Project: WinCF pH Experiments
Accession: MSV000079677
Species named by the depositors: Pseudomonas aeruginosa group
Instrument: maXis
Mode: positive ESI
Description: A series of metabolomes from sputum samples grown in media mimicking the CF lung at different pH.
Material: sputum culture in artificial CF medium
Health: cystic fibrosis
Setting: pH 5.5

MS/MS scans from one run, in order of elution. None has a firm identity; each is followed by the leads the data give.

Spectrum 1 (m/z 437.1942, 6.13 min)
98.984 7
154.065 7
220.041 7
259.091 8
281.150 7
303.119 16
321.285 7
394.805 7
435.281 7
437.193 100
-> Ion formula probably C24H30NaO6+. A better scan would help confirm this.

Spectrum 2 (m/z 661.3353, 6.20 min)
110.076 17
135.080 100 C9H11O+
173.100 27
209.117 93 C12H17O3+
210.119 18
325.183 43 C14H29O8+
328.883 17
437.196 37 C26H29O6+
493.257 52 C30H37O6+
505.259 15 C31H37O6+
-> Ion formula probably C39H49O9+. A better scan would help confirm this.
Ranked candidates for C39H48O9 [M+H]+: COC(O)COc1ccc(C(C)(C)c2ccc(OCC(O)COc3ccc(C(C)(C)c4ccc(OCC(O)OC)cc4)cc3)cc2)cc1: 0.15; CC(C)(c1ccc(OCC(O)CO)cc1)c1ccc(OCC(O)COc2ccc(C(C)(C)c3ccc(OCC(O)CO)cc3)cc2)cc1: 0.09; not listed: 0.76

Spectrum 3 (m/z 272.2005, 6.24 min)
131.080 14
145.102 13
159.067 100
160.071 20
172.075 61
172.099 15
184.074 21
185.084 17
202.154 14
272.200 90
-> C18H26NO+; most likely C18H25NO as [M+H]+. No structure assigned.

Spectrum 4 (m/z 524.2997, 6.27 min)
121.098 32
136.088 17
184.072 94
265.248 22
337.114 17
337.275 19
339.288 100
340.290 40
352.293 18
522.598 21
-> C24H47NO9P+; most likely C24H46NO9P as [M+H]+. No structure assigned.

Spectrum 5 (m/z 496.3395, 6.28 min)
86.096 14 C5H12N+
99.039 12
155.005 13
166.062 14 C5H13NO3P+
174.933 11
184.072 100
191.179 10 C14H23+
310.913 10
312.260 11
493.259 11
-> Ion formula probably C24H51NO7P+. Likely class: Glycerophospholipids.

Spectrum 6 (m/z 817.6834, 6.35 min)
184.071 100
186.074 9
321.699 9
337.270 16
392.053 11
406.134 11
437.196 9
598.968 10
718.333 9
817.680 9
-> Ion formula probably C46H94N2O7P+. A better scan would help confirm this.

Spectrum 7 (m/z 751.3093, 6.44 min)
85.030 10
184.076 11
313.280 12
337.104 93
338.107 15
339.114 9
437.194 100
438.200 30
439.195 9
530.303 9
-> Tentative formulas, best first: C40H51N2O8S2+, score 0.23. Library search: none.

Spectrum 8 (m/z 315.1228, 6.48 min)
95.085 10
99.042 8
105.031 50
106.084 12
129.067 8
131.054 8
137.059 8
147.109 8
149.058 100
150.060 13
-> By mass alone: 95.085 C7H11+. No confident formula. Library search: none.

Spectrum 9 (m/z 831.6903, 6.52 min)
184.072 100
185.096 12 C13H13O+
186.083 10
267.176 12
339.299 11 C20H39N2O2+
402.959 12
425.414 10 C31H53+
551.509 13
578.543 11
831.688 12 precursor
-> Ion formula probably C47H96N2O7P+.

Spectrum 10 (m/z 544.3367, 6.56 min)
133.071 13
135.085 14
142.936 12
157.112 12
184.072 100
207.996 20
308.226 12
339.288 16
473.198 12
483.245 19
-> The ion is C28H51NO7P+. A better scan would help confirm this.

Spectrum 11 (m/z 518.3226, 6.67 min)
104.104 31
107.081 10
146.979 17
177.964 10
184.072 100
233.121 9
313.276 17 C22H35N+•
323.269 9 C17H40O3P+
340.289 10
459.255 15
-> A weak lead: LPC 18:3, C26H48NO7P, [M+H]+.

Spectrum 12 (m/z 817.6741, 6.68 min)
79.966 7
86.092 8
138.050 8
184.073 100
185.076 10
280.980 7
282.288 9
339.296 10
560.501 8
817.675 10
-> Ion formula probably C46H94N2O7P+. A better scan would help confirm this.

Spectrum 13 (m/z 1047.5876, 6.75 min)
184.074 32
222.027 11 C9H6N2O5+•
339.291 100
340.295 49
371.167 12
519.318 19
522.363 16
524.298 49
525.310 23
549.278 12
-> Ion formula probably C48H93N2O18P2+. Another ion of the same compound would help confirm this.

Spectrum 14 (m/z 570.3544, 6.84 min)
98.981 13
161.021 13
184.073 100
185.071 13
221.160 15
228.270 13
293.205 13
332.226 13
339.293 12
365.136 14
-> The ion is C30H53NO7P+.

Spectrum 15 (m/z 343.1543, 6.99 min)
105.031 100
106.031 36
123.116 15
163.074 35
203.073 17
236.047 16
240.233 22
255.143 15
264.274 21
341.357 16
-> Ion formula probably C20H23O5+. Much of the strong signal is not assigned to this ion.

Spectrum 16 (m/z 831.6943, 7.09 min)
85.960 5
125.000 5 C2H6O4P+
184.073 100
185.076 11
293.206 7
436.107 4
551.503 5
560.500 11
561.501 11 C33H70O4P+
831.692 11 precursor
-> C47H96N2O7P+; most likely C47H95N2O7P as [M+H]+. No structure assigned. Likely class: Glycerophospholipids.

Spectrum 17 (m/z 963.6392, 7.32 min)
204.082 16
319.833 11
341.305 53 C21H41O3+
342.309 16
464.306 21
478.810 11
482.325 100
483.329 38
484.331 13
546.346 18
-> The ion is C46H97N2O14P2+. A better scan would help confirm this.

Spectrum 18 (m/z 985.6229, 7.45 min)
341.300 12
377.262 11
461.263 15
504.307 100
505.307 19
506.330 12
507.315 11
507.402 10
526.292 15
548.385 14 C25H60NO7P2+
-> Ion formula probably C46H96N2NaO14P2+. A better scan would help confirm this.

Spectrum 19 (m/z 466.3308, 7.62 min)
140.069 8
294.315 100 C20H40N+
294.364 7
295.318 26
312.327 29 C20H42NO+
392.297 7
393.294 9
463.083 7
463.309 14
466.330 7 precursor
-> Probably LPE O-18:1, C23H48NO6P, as [M+H]+.

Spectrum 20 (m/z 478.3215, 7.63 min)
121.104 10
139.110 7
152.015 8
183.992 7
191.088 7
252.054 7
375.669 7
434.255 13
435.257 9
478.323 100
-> Ion formula probably C33H40N3+. A better scan would help confirm this.

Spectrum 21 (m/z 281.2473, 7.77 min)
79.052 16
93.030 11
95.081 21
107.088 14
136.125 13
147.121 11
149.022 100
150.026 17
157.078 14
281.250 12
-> Ion formula probably C18H33O2+. A better scan would help confirm this. Much of the strong signal is not assigned to this ion.

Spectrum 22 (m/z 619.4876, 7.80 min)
184.072 7
286.313 7
309.184 8
316.069 7
316.154 7
319.224 11 C18H32NaO3+
321.240 100
322.244 21
348.257 7
387.324 9 C24H44NaO2+
-> Ion formula probably C36H68NaO6+. A better scan would help confirm this.

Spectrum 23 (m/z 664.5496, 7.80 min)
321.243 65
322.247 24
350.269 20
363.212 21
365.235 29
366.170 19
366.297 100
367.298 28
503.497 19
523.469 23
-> Ion formula probably C40H74NO6+. A better scan would help confirm this.

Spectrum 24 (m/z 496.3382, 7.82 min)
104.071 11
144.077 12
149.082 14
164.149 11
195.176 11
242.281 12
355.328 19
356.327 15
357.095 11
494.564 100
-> Ion formula probably C24H51NO7P+. A better scan would help confirm this. Much of the strong signal is not assigned to this ion.

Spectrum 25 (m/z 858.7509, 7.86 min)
184.071 24
204.086 20 C8H14NO5+
283.020 11
321.241 49 C20H33O3+
322.242 18
560.359 11
560.501 100
561.503 33
562.506 14
603.541 15
-> Ion formula probably C54H100NO6+.

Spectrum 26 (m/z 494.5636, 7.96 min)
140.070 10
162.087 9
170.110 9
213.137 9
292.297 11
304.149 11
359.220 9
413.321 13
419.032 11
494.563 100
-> Ion formula probably C34H72N+. A better scan would help confirm this.

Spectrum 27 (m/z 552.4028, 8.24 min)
104.104 38
112.082 7
124.999 12 C2H6O4P+
184.072 100
184.103 8
185.078 15
242.152 9 C9H25NO4P+
270.315 11 C18H40N+
369.333 9
552.405 13 precursor
-> A weak lead: LPC 20:0, C28H58NO7P, [M+H]+.

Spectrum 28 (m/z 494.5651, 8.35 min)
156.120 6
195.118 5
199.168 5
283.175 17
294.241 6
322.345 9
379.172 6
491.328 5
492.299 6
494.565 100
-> Ion formula probably C34H72N+. A better scan would help confirm this.

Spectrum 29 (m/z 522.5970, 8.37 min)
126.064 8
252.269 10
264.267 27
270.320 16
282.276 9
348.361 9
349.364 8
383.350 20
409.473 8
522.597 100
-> Ion formula probably C36H76N+.

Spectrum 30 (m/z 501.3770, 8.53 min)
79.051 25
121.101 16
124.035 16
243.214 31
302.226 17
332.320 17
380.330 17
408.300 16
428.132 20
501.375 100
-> Ion formula probably C26H54NaO7+. Another ion of the same compound would help confirm this. Much of the strong signal is not assigned to this ion.

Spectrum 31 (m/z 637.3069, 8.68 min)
239.044 8 C4H17O7P2+
337.026 24
393.087 21 C15H23O8P2+
394.095 6
525.180 30 C25H35O8P2+
526.187 11 C25H36O8P2+•
581.244 100 C29H43O8P2+ loss of C4H8
582.246 29
583.250 9
637.306 29 precursor
-> Ion formula probably C33H51O8P2+.
Ranked candidates for C33H50O8P2 [M+H]+: CC(C)(C)c1ccc(OP2(=O)OCC3(CO2)COP(=O)(Oc2ccc(C(C)(C)C)cc2C(C)(C)C)OC3)c(C(C)(C)C)c1: 0.47; not listed: 0.53

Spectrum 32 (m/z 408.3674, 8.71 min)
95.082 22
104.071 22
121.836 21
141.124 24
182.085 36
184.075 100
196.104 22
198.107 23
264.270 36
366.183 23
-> By mass alone: 104.071 C4H10NO2+. No confident formula. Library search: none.

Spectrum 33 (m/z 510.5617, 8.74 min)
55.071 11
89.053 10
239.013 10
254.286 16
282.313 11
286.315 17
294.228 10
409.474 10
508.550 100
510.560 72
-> Ion formula probably C34H72NO+. A better scan would help confirm this.

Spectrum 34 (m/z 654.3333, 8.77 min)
264.269 12 C18H34N+
337.027 6
393.085 9 C15H23O8P2+
525.180 21 C25H35O8P2+
581.242 100 C29H43O8P2+ loss of C4H11N
582.248 21
583.249 7
637.305 73 C33H51O8P2+ loss of NH3
638.310 27
639.311 4
-> Ion formula probably C33H54NO8P2+. The call may need more than this one scan.
Ranked candidates for C33H50O8P2 [M+NH4]+: CC(C)(C)c1ccc(OP2(=O)OCC3(CO2)COP(=O)(Oc2ccc(C(C)(C)C)cc2C(C)(C)C)OC3)c(C(C)(C)C)c1: 0.30; not listed: 0.70
